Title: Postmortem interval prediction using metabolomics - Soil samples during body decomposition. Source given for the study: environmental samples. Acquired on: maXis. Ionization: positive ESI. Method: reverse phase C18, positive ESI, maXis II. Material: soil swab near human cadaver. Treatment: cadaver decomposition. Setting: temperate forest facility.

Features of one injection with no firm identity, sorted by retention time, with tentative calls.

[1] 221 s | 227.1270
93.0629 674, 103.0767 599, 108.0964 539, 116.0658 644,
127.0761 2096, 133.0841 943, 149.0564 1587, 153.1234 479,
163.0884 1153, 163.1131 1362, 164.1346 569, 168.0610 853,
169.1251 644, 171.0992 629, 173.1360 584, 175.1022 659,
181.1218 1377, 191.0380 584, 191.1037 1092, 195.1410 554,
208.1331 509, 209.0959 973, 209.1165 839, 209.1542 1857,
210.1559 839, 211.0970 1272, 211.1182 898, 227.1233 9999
Losses from the precursor: H2O to 209.1165, CH2O2 to 181.1218, CH2O2 + H2O to 163.1131.

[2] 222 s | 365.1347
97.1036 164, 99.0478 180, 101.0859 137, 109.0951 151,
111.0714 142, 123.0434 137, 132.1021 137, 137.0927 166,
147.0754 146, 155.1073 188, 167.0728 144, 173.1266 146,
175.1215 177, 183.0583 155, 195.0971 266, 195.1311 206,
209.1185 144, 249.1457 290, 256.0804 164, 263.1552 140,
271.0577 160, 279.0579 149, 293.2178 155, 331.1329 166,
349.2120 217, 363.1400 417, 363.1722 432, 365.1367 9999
Ion formula C20H22NaO5+; adduct and structure open. This ion alone may not settle the call.

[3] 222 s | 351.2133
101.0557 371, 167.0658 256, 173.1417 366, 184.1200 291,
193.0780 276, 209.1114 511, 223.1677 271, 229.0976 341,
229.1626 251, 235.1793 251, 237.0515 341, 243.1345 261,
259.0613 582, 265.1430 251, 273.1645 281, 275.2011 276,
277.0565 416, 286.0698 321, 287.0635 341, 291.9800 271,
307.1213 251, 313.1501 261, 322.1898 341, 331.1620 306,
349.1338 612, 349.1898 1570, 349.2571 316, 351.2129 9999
Best ion formula, uncertain: C18H32NaO5+. A better scan would help confirm this.

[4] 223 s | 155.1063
85.0313 860, 85.0602 591, 91.0558 964 <C7H7+ (C2H8O2 lost)>, 93.0680 1599 <C7H9+ (C2H6O2 lost)>,
95.0852 6454 <C7H11+ (C2H4O2 lost)>, 99.0828 452, 100.9442 556, 101.0543 756,
107.0893 721, 109.1038 1243, 113.0623 921, 113.9663 321,
117.0560 417, 119.0748 599, 119.0899 843, 127.1129 825 <C8H15O+ (CO lost)>,
137.0893 1373, 138.0895 756, 139.0740 373 <C8H11O2+ (CH4 lost)>, 155.1084 9999 <precursor>
Likely formula C9H14O2 ([M+H]+, ion C9H15O2+). A better scan would help confirm this. Confidence 0.86.
Structure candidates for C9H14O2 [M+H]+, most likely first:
- 5-pent-1-enyloxolan-2-one, CCCC=CC1CCC(=O)O1: 0.13
- 5-(3-methylbut-1-enyl)oxolan-2-one, CC(C)C=CC1CCC(=O)O1: 0.04
- something else: 0.83

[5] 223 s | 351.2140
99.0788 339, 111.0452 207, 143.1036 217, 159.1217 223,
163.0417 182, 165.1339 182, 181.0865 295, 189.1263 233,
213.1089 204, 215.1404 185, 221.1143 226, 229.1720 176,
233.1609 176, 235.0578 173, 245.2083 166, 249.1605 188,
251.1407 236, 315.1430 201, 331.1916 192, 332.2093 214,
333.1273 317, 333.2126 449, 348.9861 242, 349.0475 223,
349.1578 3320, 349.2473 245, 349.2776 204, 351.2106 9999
Best ion formula, uncertain: C18H32NaO5+. A better scan would help confirm this.

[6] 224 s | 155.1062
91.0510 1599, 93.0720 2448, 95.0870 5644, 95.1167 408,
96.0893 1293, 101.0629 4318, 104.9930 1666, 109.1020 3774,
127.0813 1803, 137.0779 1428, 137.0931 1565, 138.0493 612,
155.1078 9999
Likely formula C9H14O2 ([M+H]+, ion C9H15O2+).

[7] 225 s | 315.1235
105.0338 826 <C7H5O+ benzoyl>, 111.1161 408, 149.0586 9999 <C9H9O2+ (*CCOC(=O)c1ccccc1)>, 150.0606 900,
168.1419 217, 279.2313 391, 295.1871 333, 296.1703 242
[M+H]+ of C18H18O5, probably Diethylene glycol dibenzoate, O=C(OCCOCCOC(=O)c1ccccc1)c1ccccc1. A better scan would help confirm this. Confidence 0.83.
Structure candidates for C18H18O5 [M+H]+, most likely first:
- Diethylene glycol dibenzoate, O=C(OCCOCCOC(=O)c1ccccc1)c1ccccc1: 0.83
- something else: 0.17

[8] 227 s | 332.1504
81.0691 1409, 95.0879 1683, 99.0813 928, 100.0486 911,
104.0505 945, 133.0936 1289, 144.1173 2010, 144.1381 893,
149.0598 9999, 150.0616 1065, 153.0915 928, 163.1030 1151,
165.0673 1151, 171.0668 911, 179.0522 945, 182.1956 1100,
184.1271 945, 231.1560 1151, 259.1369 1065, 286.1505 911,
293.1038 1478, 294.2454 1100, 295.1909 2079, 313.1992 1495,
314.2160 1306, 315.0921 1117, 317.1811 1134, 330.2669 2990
Ion formula C18H22NO5+; adduct and structure open. A better scan would help confirm this.

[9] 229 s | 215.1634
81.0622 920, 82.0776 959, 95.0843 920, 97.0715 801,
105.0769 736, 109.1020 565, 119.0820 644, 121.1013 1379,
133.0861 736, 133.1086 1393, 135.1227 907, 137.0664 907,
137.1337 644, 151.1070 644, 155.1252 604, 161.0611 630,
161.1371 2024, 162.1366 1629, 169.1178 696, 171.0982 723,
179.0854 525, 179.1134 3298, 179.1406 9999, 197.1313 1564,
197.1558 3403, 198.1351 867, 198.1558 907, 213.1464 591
Ion formula C12H23O3+; adduct and structure open. A better scan would help confirm this.

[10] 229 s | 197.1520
91.0537 2265 <C7H7+>, 99.0115 648, 105.0654 845, 107.0907 1133,
109.0808 539, 109.1037 1025, 111.0824 1349, 112.9218 792,
113.0547 539, 115.0737 881 <C6H11O2+ (C6H10 lost)>, 119.0775 881, 131.0897 270,
133.1009 2536 <C10H13+ (C2H8O2 lost)>, 137.1351 935, 139.0994 1439, 141.0828 756,
151.1022 2446, 156.1140 684, 161.1283 1996, 179.0843 1655,
179.1414 9999 <C12H19O+ (H2O lost)>, 180.1003 1169, 197.1521 4209 <precursor>
Best ion formula, uncertain: C12H21O2+. A better scan would help confirm this. Confidence 0.83.
Structure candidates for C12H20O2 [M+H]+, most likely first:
- 6-Dodecen-4-olide, CCCCCC=CCC1CCC(=O)O1: 0.17
- 5-[(Z)-oct-5-enyl]oxolan-2-one, CCC=CCCCCC1CCC(=O)O1: 0.12
- 5-[(Z)-oct-6-enyl]oxolan-2-one, CC=CCCCCCC1CCC(=O)O1: 0.10
- 5-oct-4-enyloxolan-2-one, CCCC=CCCCC1CCC(=O)O1: 0.05
- something else: 0.56

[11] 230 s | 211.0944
89.0599 539 <C4H9O2+ (*CCOCCO)>, 105.0340 3567 <C7H5O+ benzoyl>, 109.0561 640, 133.1055 260,
137.0860 539, 147.1120 609, 149.0120 819, 149.0583 9999 <C9H9O2+ (*CCOC(=O)c1ccccc1)>,
150.0626 1219, 175.1118 589, 183.1097 579, 193.1147 609,
194.0907 519, 194.1373 449, 194.1574 1578
[M+H]+ of C11H14O4, probably 2-(2-Hydroxyethoxy)ethyl benzoate, O=C(OCCOCCO)c1ccccc1. Likely class: Benzene and substituted derivatives. A better scan would help confirm this. Confidence 0.76.
Structure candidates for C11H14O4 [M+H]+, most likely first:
- 2-(2-Hydroxyethoxy)ethyl benzoate, O=C(OCCOCCO)c1ccccc1: 0.76
- something else: 0.24

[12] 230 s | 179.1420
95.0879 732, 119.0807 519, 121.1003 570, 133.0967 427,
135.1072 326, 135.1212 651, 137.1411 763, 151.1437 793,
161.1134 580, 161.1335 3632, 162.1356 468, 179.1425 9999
Likely formula C12H18O ([M+H]+, ion C12H19O+).

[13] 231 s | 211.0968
79.0523 780, 91.0560 711 <C7H7+>, 95.0331 745 <C2H7O4+>, 95.1120 711,
96.0541 470, 105.0343 4450 <C7H5O+>, 105.8717 241, 109.0681 619,
119.0820 367, 131.1147 528, 135.0767 539, 135.1181 723,
136.1204 791, 149.0603 9999 <C9H9O2+ (C2H6O2 lost)>, 149.1417 310, 150.0614 745,
175.1264 367, 175.1528 390, 178.0500 654, 184.9870 516,
193.1167 1169, 193.1456 1318, 194.1537 1467, 195.1423 780
Best ion formula, uncertain: C11H15O4+. Confidence 0.62.
Structure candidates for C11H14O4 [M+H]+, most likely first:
- 2-(2-Hydroxyethoxy)ethyl benzoate, O=C(OCCOCCO)c1ccccc1: 0.45
- 2-(methoxymethoxy)ethyl benzoate, COCOCCOC(=O)c1ccccc1: 0.06
- something else: 0.49

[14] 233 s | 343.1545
98.0951 336, 99.0770 515, 105.0321 1648 <C7H5O+ benzoyl>, 125.0955 569 <C8H13O+>,
133.0629 504 <C9H9O+>, 137.0744 390, 151.0836 314, 154.1060 341,
163.0756 9999 <C10H11O2+ (*CC(C)OC(=O)c1ccccc1)>, 164.0777 1457, 184.1008 325, 191.1067 531 <C12H15O2+>,
195.1057 450, 205.1237 509 <C13H17O2+>, 209.1021 536, 218.1461 330,
255.0891 369, 261.1734 520, 266.1132 330, 269.0851 369,
273.1011 471, 291.1073 439, 307.1926 509, 309.1634 358,
319.1215 396, 325.2004 580, 341.1410 499, 341.1953 905
[M+H]+ of C20H22O5, probably Di(propylene glycol) dibenzoate, CC(COCC(C)OC(=O)c1ccccc1)OC(=O)c1ccccc1. Confidence 0.80.
Structure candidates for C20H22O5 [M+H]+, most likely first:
- Di(propylene glycol) dibenzoate, CC(COCC(C)OC(=O)c1ccccc1)OC(=O)c1ccccc1: 0.80
- 2-(2-benzoyloxypropoxy)propyl benzoate, CC(COC(=O)c1ccccc1)OCC(C)OC(=O)c1ccccc1: 0.03
- something else: 0.17

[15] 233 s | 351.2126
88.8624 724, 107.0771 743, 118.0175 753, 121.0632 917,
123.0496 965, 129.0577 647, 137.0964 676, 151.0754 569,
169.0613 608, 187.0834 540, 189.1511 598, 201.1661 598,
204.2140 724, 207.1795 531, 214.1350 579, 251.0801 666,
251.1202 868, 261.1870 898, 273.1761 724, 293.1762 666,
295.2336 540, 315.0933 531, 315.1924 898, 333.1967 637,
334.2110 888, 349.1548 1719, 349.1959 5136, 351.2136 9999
Best ion formula, uncertain: C18H32NaO5+. A better scan would help confirm this.
